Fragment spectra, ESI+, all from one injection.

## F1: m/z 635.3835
87.0444 16 [C4H7O2+]; 89.0600 100 [C4H9O2+ (*CCOCCO)]; 131.0702 4 [C6H11O3+]; 133.0858 56; 177.1119 14 [C8H17O4+ (*CCOCCOCCOCCO)]
Identity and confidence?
Likely HO-PEG14-OH, OCCOCCOCCOCCOCCOCCOCCOCCOCCOCCOCCOCCOCCOCCO (C28H58O15, [M+H]+). Likely class: Organooxygen compounds. Observed at 2.3 min.
Candidates for C28H58O15 [M+H]+, with the chance of each: HO-PEG14-OH, OCCOCCOCCOCCOCCOCCOCCOCCOCCOCCOCCOCCOCCOCCO 83%; something else 17%

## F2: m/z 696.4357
87.0444 19 [C4H7O2+]; 89.0601 100 [C4H9O2+ (*CCOCCO)]; 131.0702 5 [C6H11O3+]; 133.0858 62; 177.1119 22 [C8H17O4+ (*CCOCCOCCOCCO)]; 221.1381 5 [C10H21O5+ (*CCOCCOCCOCCOCCO)]
Which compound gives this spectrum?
Likely HO-PEG15-OH, OCCOCCOCCOCCOCCOCCOCCOCCOCCOCCOCCOCCOCCOCCOCCO (C30H62O16, [M+NH4]+). Likely class: Organooxygen compounds. Observed at 2.3 min.
Candidates for C30H62O16 [M+NH4]+, with the chance of each: HO-PEG15-OH, OCCOCCOCCOCCOCCOCCOCCOCCOCCOCCOCCOCCOCCOCCOCCO 89%; something else 11%

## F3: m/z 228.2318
57.0705 10 [C4H9+ (C10H21NO lost)]; 58.0658 2 [C3H8N+ (C11H22O lost)]; 60.0450 30 [C2H6NO+ (C12H24 lost)]; 71.0860 5 [C5H11+ (C9H19NO lost)]; 85.1016 2 [C6H13+ (C8H17NO lost)]; 110.0714 4; 111.0748 4; 127.0123 3; 128.0156 3; 129.0190 2; 157.0806 1; 211.0608 3; 228.2316 100 [C14H30NO+ (precursor)]
What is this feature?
Ion C14H30NO+, likely [M+H]+ of C14H29NO; structure open. Observed at 2.3 min.
Candidates for C14H29NO [M+H]+, with the chance of each: N-dodecylacetamide, CCCCCCCCCCCCNC(C)=O 30%; something else 70%

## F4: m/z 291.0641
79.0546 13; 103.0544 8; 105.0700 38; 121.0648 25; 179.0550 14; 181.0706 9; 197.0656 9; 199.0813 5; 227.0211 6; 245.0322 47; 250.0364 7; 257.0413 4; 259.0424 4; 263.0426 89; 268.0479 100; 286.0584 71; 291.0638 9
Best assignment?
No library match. No confident formula. Low-mass fragments fit 121.0648 C8H9O+, 105.0700 C8H9+, 103.0544 C8H7+, 79.0546 C6H7+. Observed at 2.3 min.

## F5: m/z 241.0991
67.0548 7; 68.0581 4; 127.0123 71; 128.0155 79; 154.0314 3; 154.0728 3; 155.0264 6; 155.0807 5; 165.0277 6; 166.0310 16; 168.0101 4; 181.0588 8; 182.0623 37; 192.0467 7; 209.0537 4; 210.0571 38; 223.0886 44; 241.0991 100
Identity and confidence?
Reads as iron adduct ion (FeC10H21N2O+). Observed at 2.4 min.

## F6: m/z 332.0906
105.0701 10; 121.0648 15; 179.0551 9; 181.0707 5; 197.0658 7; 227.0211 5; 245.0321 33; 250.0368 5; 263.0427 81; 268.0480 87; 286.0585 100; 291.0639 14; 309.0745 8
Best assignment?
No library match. No confident formula. Low-mass fragments fit 121.0648 C8H9O+, 105.0701 C8H9+. Observed at 2.4 min.

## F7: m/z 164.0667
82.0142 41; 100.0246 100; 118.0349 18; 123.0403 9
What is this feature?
Reads as magnesium adduct ion (MgC6H10N3O+). Observed at 2.4 min.

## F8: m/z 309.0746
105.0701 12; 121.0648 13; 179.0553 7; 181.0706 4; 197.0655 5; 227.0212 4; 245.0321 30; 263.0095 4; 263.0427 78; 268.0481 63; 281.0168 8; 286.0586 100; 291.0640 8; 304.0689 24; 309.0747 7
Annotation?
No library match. No confident formula. Low-mass fragments fit 121.0648 C8H9O+, 105.0701 C8H9+. Observed at 2.4 min.

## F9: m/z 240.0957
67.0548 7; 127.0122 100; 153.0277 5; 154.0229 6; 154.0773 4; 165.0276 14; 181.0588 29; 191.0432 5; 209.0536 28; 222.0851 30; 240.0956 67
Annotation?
Tentative composition C13H17ClNO+. The selected precursor is its M+2 isotope peak. Observed at 2.4 min.

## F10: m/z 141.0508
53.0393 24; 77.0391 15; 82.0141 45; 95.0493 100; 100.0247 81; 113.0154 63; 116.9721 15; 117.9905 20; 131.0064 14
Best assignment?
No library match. No confident formula. Low-mass fragments fit 53.0393 C4H5+. Observed at 2.4 min.

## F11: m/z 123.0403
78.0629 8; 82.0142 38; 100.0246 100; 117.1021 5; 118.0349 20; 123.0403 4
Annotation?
Reads as magnesium adduct ion (MgC4H7N2O+). Observed at 2.4 min.

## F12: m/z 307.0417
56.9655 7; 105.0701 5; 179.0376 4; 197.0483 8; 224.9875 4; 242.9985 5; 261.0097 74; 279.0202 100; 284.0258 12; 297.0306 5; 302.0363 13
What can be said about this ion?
Likely metal adduct ion. Observed at 2.4 min.

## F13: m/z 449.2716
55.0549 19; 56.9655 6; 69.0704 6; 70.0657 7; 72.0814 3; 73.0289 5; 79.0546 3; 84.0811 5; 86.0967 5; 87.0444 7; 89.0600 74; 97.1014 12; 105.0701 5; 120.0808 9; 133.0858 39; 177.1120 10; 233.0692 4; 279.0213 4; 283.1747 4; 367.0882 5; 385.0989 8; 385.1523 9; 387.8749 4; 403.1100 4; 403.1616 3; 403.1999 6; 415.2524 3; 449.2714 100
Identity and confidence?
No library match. No confident formula. Low-mass fragments fit 120.0808 C8H10N+, 105.0701 C8H9+, 97.1014 C7H13+, 89.0600 C4H9O2+, 87.0444 C4H7O2+, 86.0967 C5H12N+, 84.0811 C5H10N+, 73.0289 C3H5O2+, 70.0657 C4H8N+, 69.0704 C5H9+, 55.0549 C4H7+. Commonly read as 89.0600 (polyethylene glycol unit), though other structures fit. Observed at 2.4 min.

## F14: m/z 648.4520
55.0549 6 [C4H7+]; 69.0704 42 [C5H9+]; 87.0444 9 [C4H7O2+]; 89.0600 100 [C4H9O2+]; 111.1169 12 [C8H15+]; 133.0858 60; 151.0962 4 [C6H15O4+]; 177.1119 20 [C8H17O4+]; 195.1226 5 [C8H19O5+]; 221.1378 4 [C10H21O5+]; 239.1484 7 [C10H23O6+]; 283.1744 9 [C12H27O7+]; 327.2005 9 [C14H31O8+]; 371.2268 6 [C16H35O9+]; 415.2527 4 [C18H39O10+]; 503.3051 7 [C22H47O12+ (C8H19NO lost)]
What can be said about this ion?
Ion C30H66NO13+, likely [M+NH4]+ of C30H62O13; structure open. Observed at 2.4 min.
Candidates for C30H62O13 [M+NH4]+, with the chance of each: CCCCCCC(O)COCCOCCOCCOCCOCCOCCOCCOCCOCCOCCOCCO (in silico) 9%; OCCCCCCCCOCCOCCOCCOCCOCCOCCOCCOCCOCCOCCOCCO (in silico) 4%; something else 87%

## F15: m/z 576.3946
55.0549 9 [C4H7+]; 57.0705 14 [C4H9+]; 73.0653 6 [C4H9O+]; 83.0860 4 [C6H11+]; 87.0444 9 [C4H7O2+]; 89.0600 100 [C4H9O2+]; 101.0963 11 [C6H13O+]; 117.0910 7 [C6H13O2+]; 133.0858 41; 145.1221 20 [C8H17O2+]; 177.1119 16 [C8H17O4+]; 189.1483 10 [C10H21O3+]; 559.3678 5 [C26H55O12+ (NH3 lost)]
Best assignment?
[M+NH4]+ of C26H54O12; best candidate, uncertain: CCCCOCCOCCOCCOCCOCCOCCOCCOCCOCCOCCOCCO. Likely class: Organooxygen compounds. Observed at 2.5 min.
Candidates for C26H54O12 [M+NH4]+, with the chance of each: CCCCOCCOCCOCCOCCOCCOCCOCCOCCOCCOCCOCCO 67%; something else 33%

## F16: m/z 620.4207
55.0549 9 [C4H7+]; 57.0705 13 [C4H9+]; 73.0653 7 [C4H9O+]; 87.0444 11 [C4H7O2+]; 89.0600 100 [C4H9O2+]; 101.0963 11 [C6H13O+]; 117.0910 7 [C6H13O2+]; 133.0858 44; 145.1221 19 [C8H17O2+]; 177.1118 16 [C8H17O4+]; 189.1483 10 [C10H21O3+]
What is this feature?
[M+NH4]+ of C28H58O13; best candidate, uncertain: CCCCOCCOCCOCCOCCOCCOCCOCCOCCOCCOCCOCCOCCO. Observed at 2.5 min.
Candidates for C28H58O13 [M+NH4]+, with the chance of each: CCCCOCCOCCOCCOCCOCCOCCOCCOCCOCCOCCOCCOCCO 54%; CCC(C)OCCOCCOCCOCCOCCOCCOCCOCCOCCOCCOCCOCCO 4%; something else 42%

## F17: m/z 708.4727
55.0549 8 [C4H7+]; 57.0706 12 [C4H9+]; 73.0653 7 [C4H9O+]; 83.0860 4 [C6H11+]; 87.0444 12 [C4H7O2+]; 89.0601 100 [C4H9O2+]; 101.0963 10 [C6H13O+]; 117.0911 8 [C6H13O2+]; 133.0858 47; 145.1221 19 [C8H17O2+]; 177.1119 18 [C8H17O4+]; 189.1484 10 [C10H21O3+]
What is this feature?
Ion C32H70NO15+, likely [M+NH4]+ of C32H66O15; structure open. Likely class: Organooxygen compounds. Observed at 2.5 min.

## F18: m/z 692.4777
55.0549 7 [C4H7+]; 69.0704 48 [C5H9+]; 81.0703 4 [C6H9+]; 87.0444 11 [C4H7O2+]; 89.0601 100 [C4H9O2+]; 111.1169 13 [C8H15+]; 133.0858 58; 151.0963 4 [C6H15O4+]; 177.1119 20 [C8H17O4+]; 195.1226 5 [C8H19O5+]; 221.1378 5 [C10H21O5+]; 239.1483 6 [C10H23O6+]; 283.1744 9 [C12H27O7+]; 327.2005 7 [C14H31O8+]; 371.2266 6 [C16H35O9+]
What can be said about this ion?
Ion C32H70NO14+, likely [M+NH4]+ of C32H66O14; structure open. Observed at 2.5 min.

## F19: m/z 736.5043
55.0549 6 [C4H7+]; 69.0704 47 [C5H9+]; 70.0657 5; 81.0703 5 [C6H9+]; 84.0812 7; 87.0444 11 [C4H7O2+]; 89.0600 100 [C4H9O2+]; 111.1169 13 [C8H15+]; 133.0858 57; 177.1119 20 [C8H17O4+]; 195.1227 5 [C8H19O5+]; 221.1379 5 [C10H21O5+]; 239.1483 7 [C10H23O6+]; 283.1743 9 [C12H27O7+]; 327.2004 8 [C14H31O8+]; 371.2262 7
What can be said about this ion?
Tentative composition C34H74NO15+. This scan alone may not settle the call. Observed at 2.5 min.
Candidates for C34H70O15 [M+NH4]+, with the chance of each: CCCCCCOCCOCCOCCOCCOCCOCCOCCOCCOCCOCCOCCOCCOCCOCCO (in silico) 12%; something else 88%

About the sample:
Acquired on: q-exactive plus
This injection: run type: pooled QC
Data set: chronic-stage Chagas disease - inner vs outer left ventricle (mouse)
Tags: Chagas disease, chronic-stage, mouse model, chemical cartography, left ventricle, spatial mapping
